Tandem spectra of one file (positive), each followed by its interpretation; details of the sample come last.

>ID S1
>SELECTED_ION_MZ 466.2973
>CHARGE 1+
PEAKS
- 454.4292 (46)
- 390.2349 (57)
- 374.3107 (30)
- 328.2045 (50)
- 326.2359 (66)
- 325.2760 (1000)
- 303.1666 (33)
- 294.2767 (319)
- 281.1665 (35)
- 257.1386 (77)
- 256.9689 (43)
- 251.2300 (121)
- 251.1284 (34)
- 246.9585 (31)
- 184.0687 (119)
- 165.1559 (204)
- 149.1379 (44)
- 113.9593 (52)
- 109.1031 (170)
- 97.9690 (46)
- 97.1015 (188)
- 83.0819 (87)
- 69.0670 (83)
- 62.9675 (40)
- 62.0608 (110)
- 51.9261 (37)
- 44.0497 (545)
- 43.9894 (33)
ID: Mass differences fit C2H8NO4P to 325.2760. Low-mass fragments fit 97.1015 C7H13+, 44.0497 C2H6N+. Retention time: 1.4 min.

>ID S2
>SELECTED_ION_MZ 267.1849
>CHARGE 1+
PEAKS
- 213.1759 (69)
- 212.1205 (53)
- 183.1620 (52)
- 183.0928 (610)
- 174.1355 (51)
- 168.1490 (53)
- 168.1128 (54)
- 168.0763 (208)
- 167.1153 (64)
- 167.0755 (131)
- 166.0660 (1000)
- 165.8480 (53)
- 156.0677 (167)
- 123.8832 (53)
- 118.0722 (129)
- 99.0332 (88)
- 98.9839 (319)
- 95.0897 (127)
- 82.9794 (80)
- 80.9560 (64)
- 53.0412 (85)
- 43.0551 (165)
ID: Unassigned. Retention time: 1.2 min.

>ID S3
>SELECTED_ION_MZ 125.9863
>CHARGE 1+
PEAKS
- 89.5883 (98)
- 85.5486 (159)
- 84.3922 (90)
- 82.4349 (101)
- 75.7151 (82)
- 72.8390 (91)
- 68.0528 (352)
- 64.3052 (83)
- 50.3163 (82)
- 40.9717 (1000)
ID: Likely inorganic or metal-containing ion. This scan alone may not settle the call. Confidence 0.78. Retention time: 1.3 min.

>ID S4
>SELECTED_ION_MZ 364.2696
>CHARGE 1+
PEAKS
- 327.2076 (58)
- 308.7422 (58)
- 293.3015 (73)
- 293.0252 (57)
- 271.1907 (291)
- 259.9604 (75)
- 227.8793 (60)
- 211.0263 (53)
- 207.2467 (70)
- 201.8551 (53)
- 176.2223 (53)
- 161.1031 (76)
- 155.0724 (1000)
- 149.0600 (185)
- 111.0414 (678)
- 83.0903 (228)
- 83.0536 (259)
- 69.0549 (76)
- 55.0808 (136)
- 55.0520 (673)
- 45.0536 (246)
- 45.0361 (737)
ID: Tentative composition C18H38NO6+. Some main peaks are unassigned, so the spectrum may be mixed. Retention time: 1.3 min.

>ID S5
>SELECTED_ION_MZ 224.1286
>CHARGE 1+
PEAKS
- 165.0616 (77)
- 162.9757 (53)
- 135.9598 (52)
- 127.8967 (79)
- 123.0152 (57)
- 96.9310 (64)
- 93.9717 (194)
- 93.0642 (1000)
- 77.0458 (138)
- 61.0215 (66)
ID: Tentative composition C12H18NO3+. Some main peaks are unassigned, so the spectrum may be mixed. Retention time: 1.5 min.

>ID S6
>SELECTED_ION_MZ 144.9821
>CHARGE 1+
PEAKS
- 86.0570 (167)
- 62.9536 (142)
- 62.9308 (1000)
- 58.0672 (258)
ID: Tentative composition C2H7ClO3P+. Some main peaks are unassigned, so the spectrum may be mixed. Retention time: 1.0 min.

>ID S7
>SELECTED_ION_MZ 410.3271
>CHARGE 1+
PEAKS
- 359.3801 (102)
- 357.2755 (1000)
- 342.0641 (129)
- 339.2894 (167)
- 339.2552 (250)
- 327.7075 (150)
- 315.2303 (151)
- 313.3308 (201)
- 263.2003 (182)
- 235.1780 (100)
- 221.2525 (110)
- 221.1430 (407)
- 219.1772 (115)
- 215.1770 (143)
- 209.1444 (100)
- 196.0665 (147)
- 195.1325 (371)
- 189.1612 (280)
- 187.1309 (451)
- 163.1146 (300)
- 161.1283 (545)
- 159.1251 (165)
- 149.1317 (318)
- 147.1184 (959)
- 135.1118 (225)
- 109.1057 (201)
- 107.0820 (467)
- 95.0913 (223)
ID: Composition C24H44NO4+; not identified further. Some main peaks are unassigned, so the spectrum may be mixed. Retention time: 1.1 min.

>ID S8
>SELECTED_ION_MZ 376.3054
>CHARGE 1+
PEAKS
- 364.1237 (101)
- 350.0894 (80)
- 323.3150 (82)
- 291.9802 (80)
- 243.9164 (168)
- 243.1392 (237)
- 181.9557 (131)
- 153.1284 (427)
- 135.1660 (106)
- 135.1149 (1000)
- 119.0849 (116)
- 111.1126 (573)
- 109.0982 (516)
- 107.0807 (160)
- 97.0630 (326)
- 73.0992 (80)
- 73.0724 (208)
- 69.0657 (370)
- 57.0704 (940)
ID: Tentative composition C20H42NO5+. Some main peaks are unassigned, so the spectrum may be mixed. Retention time: 1.0 min.

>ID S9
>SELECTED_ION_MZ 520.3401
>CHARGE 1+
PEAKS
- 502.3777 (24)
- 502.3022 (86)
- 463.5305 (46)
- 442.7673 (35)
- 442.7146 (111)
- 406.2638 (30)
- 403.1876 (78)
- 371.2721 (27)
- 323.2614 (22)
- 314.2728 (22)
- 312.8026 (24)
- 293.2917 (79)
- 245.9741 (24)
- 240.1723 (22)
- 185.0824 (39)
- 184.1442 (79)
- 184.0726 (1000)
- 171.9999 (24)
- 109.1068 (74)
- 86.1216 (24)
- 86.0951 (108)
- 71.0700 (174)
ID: Probably LPC 18:2, C26H50NO7P, as [M+H]+. Confidence 0.74. Retention time: 1.2 min.
Peak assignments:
  m/z 184.0726 C5H15NO4P+

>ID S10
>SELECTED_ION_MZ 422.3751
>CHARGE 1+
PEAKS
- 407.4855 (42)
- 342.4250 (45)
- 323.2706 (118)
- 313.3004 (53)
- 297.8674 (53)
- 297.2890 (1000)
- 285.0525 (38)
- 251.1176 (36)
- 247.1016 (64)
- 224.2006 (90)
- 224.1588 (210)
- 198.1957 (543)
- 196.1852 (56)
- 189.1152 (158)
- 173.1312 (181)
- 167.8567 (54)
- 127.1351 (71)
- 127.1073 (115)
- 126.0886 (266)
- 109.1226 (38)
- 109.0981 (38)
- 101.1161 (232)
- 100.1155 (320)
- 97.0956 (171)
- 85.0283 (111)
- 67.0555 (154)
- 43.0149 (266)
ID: C25H48N3O2+; most likely C25H47N3O2 as [M+H]+. No structure assigned. This scan alone may not settle the call. Confidence 0.90. Retention time: 1.2 min.
Peak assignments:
  m/z 297.2890 C18H37N2O+ (C7H11NO lost)
  m/z 224.2006 C14H26NO+ (C11H22N2O lost)
  m/z 198.1957 C11H24N3+
  m/z 189.1152 C12H15NO+•
  m/z 173.1312 C13H17+
  m/z 85.0283 C4H5O2+
Possible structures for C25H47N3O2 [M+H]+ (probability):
  O=C(CCCCCCCCCCCNC(=O)NC1CCCCC1)NC1CCCCC1 (in silico) (20%)
  not listed (80%)

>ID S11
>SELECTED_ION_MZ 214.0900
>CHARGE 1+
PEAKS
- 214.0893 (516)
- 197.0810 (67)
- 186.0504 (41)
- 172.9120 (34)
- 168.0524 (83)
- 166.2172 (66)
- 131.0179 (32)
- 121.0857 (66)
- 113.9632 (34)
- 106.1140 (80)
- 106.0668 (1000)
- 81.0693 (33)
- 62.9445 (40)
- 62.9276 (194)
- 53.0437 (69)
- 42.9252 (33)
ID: Composition C10H16NO2S+; not identified further. This scan alone may not settle the call. Some main peaks are unassigned, so the spectrum may be mixed. Retention time: 1.3 min.

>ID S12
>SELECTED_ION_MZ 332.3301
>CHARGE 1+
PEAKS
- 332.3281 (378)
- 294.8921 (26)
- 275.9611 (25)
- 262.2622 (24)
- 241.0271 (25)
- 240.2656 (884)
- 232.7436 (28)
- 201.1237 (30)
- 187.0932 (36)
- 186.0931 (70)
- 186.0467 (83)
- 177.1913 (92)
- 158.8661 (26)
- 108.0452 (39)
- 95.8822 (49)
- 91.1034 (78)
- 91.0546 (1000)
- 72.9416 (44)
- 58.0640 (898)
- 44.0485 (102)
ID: Tentative composition C23H42N+. This scan alone may not settle the call. Retention time: 1.6 min.

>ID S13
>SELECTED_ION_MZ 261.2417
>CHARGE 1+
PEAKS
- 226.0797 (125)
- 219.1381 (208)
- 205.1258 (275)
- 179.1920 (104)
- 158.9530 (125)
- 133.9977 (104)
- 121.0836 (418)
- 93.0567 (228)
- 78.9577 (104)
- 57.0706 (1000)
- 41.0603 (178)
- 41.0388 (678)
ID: Low-mass fragments fit 57.0706 C4H9+, 41.0388 C3H5+. Retention time: 1.5 min.

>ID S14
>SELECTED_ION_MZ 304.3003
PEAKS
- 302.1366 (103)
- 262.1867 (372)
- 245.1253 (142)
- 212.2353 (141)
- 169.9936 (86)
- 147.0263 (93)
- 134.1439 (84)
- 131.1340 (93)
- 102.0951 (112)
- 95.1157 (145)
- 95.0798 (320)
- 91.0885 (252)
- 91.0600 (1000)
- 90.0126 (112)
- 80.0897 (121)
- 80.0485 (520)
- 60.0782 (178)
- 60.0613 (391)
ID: Tentative composition C21H38N+. Some main peaks are unassigned, so the spectrum may be mixed. Retention time: 1.2 min.

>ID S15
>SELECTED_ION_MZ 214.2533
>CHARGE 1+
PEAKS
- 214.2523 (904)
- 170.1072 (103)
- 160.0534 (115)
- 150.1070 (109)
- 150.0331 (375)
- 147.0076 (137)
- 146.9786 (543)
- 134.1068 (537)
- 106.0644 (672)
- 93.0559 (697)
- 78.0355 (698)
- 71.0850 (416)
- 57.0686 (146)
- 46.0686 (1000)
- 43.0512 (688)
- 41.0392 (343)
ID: Composition C14H32N+; not identified further. Some main peaks are unassigned, so the spectrum may be mixed. Retention time: 0.9 min.

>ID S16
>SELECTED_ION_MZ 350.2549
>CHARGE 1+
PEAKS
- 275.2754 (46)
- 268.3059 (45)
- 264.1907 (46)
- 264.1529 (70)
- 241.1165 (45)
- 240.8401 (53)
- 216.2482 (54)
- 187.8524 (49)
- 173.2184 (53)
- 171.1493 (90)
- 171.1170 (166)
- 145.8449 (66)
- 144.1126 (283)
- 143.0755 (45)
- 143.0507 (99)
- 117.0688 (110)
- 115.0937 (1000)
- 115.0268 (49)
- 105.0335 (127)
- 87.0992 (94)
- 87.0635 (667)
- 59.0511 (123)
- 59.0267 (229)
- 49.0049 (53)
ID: Low-mass fragments fit 171.1493 C9H19N2O+, 171.1170 C13H15+, 144.1126 C6H14N3O+. Retention time: 0.9 min.

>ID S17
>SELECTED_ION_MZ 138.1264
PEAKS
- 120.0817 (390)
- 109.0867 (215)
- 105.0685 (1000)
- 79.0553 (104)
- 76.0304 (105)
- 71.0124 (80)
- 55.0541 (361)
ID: Low-mass fragments fit 55.0541 C4H7+. Retention time: 1.0 min.

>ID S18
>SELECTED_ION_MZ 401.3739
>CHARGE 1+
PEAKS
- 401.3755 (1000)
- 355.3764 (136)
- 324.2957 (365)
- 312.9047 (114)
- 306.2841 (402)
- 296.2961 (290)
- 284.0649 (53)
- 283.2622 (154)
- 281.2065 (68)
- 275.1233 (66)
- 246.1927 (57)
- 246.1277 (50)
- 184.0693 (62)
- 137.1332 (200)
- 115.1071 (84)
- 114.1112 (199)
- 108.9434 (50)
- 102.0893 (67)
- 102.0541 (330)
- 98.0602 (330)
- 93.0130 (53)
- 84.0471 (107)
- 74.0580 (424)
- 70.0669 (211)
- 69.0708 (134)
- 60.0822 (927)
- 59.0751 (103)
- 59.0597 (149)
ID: Low-mass fragments fit 102.0541 C4H8NO2+, 98.0602 C5H8NO+, 59.0597 C2H7N2+. Retention time: 1.2 min.

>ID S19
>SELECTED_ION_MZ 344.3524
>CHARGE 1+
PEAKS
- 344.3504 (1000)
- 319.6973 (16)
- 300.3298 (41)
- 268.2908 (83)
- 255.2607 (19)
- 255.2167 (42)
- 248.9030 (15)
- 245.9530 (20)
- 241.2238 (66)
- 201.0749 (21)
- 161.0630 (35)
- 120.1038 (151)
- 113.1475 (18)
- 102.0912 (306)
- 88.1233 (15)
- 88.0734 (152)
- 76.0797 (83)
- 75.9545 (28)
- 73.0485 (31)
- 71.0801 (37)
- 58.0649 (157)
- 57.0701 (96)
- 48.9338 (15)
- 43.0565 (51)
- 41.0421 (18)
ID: Low-mass fragments fit 102.0912 C5H12NO+, 58.0649 C3H8N+, 57.0701 C4H9+. Retention time: 1.6 min.

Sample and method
Sample origin: Mus musculus
This injection: method: Q-TOF positive mode, MS/MS, CSH column
Study: Metabolomics Workbench ST000321 - GNPS - Effects of LGG on current drinkers gut metabolism
Accession: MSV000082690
